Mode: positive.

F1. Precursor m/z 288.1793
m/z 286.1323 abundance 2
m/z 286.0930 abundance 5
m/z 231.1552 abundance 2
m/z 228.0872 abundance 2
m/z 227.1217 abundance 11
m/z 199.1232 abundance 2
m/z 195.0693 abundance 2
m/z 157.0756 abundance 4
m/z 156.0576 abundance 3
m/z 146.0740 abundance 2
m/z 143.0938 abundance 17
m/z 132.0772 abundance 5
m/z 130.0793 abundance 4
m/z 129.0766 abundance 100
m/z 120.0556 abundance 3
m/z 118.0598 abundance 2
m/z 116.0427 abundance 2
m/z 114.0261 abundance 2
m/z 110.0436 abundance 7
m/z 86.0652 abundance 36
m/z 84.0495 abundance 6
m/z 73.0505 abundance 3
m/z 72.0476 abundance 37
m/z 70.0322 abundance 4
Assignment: Probably not a sample metabolite as such: magnesium adduct ion, MgC13H28O5+. (p = 0.64). Elutes at 112 s.

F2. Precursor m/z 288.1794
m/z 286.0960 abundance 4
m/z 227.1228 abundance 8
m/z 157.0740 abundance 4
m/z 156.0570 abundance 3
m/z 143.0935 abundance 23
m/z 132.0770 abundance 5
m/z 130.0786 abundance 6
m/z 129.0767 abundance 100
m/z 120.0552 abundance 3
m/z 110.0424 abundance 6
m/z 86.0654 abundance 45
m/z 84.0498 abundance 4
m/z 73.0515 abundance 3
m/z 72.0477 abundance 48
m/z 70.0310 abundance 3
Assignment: Probably not a sample metabolite as such: magnesium adduct ion, MgC13H28O5+. (p = 0.64). Elutes at 115 s.

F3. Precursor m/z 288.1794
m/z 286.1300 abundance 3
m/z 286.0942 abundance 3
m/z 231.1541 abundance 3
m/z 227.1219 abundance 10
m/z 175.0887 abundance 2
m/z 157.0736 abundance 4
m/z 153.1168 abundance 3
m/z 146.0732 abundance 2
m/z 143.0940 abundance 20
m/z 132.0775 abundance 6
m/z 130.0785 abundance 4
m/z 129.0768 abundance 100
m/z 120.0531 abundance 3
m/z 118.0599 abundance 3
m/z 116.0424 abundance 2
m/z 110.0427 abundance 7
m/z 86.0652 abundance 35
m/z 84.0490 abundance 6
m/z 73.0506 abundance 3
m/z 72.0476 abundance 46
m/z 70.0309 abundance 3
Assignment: Probably not a sample metabolite as such: magnesium adduct ion, MgC13H28O5+. (p = 0.64). Elutes at 113 s.

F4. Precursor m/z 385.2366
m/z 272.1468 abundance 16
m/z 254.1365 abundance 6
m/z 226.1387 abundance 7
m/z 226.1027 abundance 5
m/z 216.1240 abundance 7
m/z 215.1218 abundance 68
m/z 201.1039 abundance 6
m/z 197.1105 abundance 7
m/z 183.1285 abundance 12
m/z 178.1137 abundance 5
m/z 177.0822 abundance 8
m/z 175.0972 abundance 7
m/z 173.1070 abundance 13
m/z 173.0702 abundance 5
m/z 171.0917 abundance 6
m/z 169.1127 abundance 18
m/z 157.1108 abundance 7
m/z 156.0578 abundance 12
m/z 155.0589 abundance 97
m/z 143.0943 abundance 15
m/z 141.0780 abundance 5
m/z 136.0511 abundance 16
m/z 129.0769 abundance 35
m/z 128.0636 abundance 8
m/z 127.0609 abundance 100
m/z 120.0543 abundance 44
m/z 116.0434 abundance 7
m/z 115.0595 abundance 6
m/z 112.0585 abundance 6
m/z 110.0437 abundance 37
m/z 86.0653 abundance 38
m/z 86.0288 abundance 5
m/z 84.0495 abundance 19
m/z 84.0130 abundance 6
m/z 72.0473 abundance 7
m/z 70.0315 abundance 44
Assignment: Low-mass fragments fit 173.1070 C11H13N2+, 171.0917 C11H11N2+. No confident formula. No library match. Elutes at 150 s.

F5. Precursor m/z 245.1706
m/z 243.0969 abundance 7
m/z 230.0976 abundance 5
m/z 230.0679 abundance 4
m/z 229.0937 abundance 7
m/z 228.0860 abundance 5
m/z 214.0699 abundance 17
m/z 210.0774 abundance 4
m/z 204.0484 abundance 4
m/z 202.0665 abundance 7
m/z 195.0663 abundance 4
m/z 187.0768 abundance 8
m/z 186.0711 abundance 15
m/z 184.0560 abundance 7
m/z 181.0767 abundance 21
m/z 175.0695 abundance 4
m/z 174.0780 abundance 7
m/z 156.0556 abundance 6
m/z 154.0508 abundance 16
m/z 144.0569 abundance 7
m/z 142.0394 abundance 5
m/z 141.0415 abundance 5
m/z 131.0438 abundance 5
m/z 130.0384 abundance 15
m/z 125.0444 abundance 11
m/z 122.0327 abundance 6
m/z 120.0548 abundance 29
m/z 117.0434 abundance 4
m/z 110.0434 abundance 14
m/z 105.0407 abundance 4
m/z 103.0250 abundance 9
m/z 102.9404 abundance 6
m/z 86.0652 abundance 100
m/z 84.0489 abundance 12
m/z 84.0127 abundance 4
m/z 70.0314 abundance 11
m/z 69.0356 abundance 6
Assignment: No confident formula. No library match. Elutes at 108 s.

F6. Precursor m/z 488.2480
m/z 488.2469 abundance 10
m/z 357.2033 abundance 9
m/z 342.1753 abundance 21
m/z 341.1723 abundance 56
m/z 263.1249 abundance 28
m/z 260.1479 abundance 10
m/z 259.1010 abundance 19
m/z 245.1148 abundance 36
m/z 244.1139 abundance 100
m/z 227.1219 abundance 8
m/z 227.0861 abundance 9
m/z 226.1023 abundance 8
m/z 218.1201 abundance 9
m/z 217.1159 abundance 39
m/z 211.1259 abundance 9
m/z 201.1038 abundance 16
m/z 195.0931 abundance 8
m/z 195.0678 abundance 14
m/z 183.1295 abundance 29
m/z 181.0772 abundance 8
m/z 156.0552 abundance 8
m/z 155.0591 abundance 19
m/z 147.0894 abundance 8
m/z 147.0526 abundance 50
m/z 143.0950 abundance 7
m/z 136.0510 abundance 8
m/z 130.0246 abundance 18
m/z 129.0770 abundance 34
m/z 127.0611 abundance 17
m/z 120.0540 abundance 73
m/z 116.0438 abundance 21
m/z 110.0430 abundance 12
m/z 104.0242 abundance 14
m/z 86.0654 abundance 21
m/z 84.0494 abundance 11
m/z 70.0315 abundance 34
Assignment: Low-mass fragments fit 156.0552 C9H6N3+. No confident formula. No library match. Elutes at 125 s.

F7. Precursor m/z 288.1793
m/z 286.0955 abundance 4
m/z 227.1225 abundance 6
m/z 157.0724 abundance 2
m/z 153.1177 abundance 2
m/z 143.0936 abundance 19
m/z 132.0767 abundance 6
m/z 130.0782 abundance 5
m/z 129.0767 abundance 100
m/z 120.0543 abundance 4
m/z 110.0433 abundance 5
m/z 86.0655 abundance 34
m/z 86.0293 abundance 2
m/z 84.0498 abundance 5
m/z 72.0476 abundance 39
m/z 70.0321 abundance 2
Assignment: Probably not a sample metabolite as such: magnesium adduct ion, MgC13H28O5+. (p = 0.64). Elutes at 117 s.

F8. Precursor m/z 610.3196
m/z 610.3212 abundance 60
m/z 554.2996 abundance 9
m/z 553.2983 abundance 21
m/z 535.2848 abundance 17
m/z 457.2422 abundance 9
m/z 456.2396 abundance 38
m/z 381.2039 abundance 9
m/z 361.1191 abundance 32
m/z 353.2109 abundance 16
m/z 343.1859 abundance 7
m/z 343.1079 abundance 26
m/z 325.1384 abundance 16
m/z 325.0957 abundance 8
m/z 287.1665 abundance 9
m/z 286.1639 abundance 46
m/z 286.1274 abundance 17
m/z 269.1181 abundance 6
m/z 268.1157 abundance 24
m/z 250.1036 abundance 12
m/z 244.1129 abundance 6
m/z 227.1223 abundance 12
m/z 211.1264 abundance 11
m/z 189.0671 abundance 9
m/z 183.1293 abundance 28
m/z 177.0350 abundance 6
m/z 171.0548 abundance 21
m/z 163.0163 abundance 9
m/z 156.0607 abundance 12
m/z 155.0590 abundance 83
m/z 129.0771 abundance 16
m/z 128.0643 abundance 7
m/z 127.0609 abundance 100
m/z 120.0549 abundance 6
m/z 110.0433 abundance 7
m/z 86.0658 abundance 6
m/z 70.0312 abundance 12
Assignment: Mass differences fit C2H5NO2 to 535.2848. No confident formula. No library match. Elutes at 111 s.

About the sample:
Organism or sample type: Paenibacillus
Mass spectrometer: impact HD
Time: 48 h
Material: bacterial culture extract
Medium: Nutrient Broth
Treatment: coffee extract
Data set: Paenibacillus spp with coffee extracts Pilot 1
Keywords: Paenibacillus, Coffee
